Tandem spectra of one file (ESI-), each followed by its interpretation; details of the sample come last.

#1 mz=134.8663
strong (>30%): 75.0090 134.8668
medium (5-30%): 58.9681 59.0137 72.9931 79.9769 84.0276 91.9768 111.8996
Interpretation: Unknown. The spectrum may be mixed. RT 14.1 min. CE 53.

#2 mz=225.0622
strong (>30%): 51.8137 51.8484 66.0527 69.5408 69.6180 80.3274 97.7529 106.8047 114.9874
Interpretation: Ion formula probably C8H9N4O4-. Another ion of the same compound would help confirm this. Much of the strong signal is not assigned to this ion. RT 14.2 min. CE 53.

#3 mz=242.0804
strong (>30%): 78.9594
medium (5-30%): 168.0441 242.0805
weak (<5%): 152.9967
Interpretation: C7H17NO6P-; most likely C7H18NO6P as [M-H]-. No structure assigned. RT 14.2 min. CE 53.
Peaks:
78.9594: O3P-
168.0441: C4H11NO4P-
242.0805: C7H17NO6P- (precursor)

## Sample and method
Source: Rattus norvegicus
MS platform: Thermo Q Exactive Orbitrap
Sample metadata: treatment: vehicle (saline); material: serum; health: control (group housed); time: 3 weeks treatment; chromatography: HILIC; SeQuant ZIC-HILIC (150 x 2.1mm,5um); group: Control
Study: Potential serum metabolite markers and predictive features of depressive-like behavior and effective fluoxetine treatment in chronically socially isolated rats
